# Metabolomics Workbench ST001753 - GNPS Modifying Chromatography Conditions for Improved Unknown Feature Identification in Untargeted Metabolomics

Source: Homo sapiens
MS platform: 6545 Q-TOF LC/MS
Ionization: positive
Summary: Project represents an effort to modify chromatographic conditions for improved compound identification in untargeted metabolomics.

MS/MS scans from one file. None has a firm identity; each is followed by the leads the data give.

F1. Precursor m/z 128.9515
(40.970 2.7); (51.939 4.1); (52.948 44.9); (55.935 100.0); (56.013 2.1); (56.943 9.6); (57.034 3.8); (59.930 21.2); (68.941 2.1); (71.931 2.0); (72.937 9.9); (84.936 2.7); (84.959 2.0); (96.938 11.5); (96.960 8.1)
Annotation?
Likely inorganic or metal-containing ion.

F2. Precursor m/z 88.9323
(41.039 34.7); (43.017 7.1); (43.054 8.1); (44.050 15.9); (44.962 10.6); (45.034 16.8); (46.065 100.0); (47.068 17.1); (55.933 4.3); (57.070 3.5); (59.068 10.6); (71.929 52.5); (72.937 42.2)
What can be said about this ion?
Reads as iron adduct ion (FeHO2+).

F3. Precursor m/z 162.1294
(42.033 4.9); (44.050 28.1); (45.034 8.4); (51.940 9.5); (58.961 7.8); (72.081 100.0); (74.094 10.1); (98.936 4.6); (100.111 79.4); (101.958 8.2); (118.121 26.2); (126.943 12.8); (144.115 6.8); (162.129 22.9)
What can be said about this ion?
Small ions: 100.111 C6H14N+, 72.081 C4H10N+, 44.050 C2H6N+.

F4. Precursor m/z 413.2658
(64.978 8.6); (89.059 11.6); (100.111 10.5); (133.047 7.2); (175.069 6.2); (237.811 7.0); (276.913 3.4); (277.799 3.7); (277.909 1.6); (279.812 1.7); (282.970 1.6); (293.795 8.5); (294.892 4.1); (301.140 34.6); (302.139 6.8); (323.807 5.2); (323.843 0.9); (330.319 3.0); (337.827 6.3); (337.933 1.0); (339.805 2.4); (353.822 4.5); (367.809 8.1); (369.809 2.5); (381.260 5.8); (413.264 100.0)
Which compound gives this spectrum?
Best ion formula, uncertain: C24H38NaO4+.

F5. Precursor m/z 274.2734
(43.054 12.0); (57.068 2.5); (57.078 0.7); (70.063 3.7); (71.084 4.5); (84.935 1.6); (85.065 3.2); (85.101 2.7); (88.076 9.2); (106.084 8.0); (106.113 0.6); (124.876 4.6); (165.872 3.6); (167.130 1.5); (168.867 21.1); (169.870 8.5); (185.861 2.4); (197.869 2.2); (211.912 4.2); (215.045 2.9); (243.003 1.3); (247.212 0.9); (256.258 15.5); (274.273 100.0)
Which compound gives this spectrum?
Ion formula C16H36NO2+; adduct and structure open.

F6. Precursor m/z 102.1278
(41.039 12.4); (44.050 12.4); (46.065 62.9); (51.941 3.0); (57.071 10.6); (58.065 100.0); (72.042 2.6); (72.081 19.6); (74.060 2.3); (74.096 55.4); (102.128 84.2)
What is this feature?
Likely Triethylamine, CCN(CC)CC (C6H15N, [M+H]+).
Fragment ions: 41.039 C3H5+ (C3H11N lost); 44.050 C2H6N+ (C4H10 lost); 46.065 C2H8N+ (C4H8 lost); 58.065 C3H8N+ (C3H8 lost); 72.081 C4H10N+ (C2H6 lost); 74.096 C4H12N+ (C2H4 lost); 102.128 precursor
Structure candidates for C6H15N [M+H]+, most likely first: Triethylamine, CCN(CC)CC (0.80); not listed (0.20)

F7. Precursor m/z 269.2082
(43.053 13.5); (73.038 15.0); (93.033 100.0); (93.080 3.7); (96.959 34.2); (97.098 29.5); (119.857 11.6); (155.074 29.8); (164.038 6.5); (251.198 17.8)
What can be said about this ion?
Mass differences fit H2O to 251.198. Small ions: 43.053 C3H7+.

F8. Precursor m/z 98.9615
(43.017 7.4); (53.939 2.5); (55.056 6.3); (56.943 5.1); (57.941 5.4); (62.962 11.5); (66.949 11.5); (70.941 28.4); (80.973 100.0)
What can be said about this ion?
Likely inorganic or metal-containing ion.

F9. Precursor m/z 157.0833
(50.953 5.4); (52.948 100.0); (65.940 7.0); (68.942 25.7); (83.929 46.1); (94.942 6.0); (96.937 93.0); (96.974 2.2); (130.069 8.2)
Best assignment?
Likely inorganic or metal-containing ion.

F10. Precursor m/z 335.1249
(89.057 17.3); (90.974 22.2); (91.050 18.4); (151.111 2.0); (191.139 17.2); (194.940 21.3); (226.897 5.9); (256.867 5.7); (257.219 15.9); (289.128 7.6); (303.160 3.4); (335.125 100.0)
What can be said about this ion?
Best ion formula, uncertain: C19H20NaO4+.

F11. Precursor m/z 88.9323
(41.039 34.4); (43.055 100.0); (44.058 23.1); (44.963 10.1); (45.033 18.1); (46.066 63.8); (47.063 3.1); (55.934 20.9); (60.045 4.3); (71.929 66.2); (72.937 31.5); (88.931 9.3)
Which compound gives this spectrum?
Reads as iron adduct ion (FeHO2+).

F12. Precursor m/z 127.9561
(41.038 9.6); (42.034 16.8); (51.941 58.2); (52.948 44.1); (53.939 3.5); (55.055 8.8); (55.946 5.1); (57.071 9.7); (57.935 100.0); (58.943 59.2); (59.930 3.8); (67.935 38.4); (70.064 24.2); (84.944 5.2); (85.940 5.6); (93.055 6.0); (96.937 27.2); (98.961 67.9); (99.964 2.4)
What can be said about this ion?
Likely inorganic or metal-containing ion.

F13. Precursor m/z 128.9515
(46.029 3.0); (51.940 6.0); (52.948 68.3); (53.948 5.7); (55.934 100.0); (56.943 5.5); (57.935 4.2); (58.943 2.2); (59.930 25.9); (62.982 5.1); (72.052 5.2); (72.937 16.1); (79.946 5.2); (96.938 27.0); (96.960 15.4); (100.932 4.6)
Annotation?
Likely inorganic or metal-containing ion.

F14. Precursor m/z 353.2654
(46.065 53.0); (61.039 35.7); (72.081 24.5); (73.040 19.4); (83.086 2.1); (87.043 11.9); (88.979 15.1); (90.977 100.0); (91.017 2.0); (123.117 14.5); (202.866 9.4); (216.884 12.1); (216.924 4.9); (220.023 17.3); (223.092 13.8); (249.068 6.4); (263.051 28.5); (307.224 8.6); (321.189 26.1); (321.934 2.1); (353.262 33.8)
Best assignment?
Small ions: 123.117 C9H15+, 87.043 C4H7O2+, 73.040 C2H5N2O+, 72.081 C4H10N+, 46.065 C2H8N+.

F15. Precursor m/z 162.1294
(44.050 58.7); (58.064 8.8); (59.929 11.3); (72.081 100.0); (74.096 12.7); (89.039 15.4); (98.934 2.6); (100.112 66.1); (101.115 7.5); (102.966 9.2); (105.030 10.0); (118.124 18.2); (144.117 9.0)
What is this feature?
Small ions: 100.112 C6H14N+, 89.039 C7H5+, 74.096 C4H12N+, 72.081 C4H10N+, 58.064 C3H8N+, 44.050 C2H6N+.

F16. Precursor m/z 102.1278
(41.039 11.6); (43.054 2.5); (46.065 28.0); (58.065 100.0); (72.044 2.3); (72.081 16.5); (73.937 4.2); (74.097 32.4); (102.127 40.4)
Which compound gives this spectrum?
Likely Triethylamine, CCN(CC)CC (C6H15N, [M+H]+). Class: Organonitrogen compounds.
Fragment ions: 41.039 C3H5+ (C3H11N lost); 46.065 C2H8N+ (C4H8 lost); 58.065 C3H8N+ (C3H8 lost); 72.081 C4H10N+ (C2H6 lost); 74.097 C4H12N+ (C2H4 lost); 102.127 precursor
Structure candidates for C6H15N [M+H]+, most likely first: Triethylamine, CCN(CC)CC (0.80); not listed (0.20)

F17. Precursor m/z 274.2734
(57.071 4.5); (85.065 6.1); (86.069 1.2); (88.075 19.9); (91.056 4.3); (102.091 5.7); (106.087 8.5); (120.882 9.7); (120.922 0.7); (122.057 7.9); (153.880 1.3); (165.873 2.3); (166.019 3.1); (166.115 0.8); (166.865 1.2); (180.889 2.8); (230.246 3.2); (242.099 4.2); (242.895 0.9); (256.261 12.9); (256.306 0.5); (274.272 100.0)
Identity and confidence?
[M+H]+ of C16H35NO2; a weak lead is Lauryldiethanolamine, CCCCCCCCCCCCN(CCO)CCO or something close to it.

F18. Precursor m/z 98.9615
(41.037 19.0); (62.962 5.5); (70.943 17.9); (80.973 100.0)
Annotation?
Likely inorganic or metal-containing ion.

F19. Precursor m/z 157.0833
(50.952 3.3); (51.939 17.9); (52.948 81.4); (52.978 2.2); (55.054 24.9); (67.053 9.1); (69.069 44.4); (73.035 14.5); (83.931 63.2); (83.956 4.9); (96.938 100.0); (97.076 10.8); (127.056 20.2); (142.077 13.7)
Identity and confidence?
Likely inorganic or metal-containing ion.
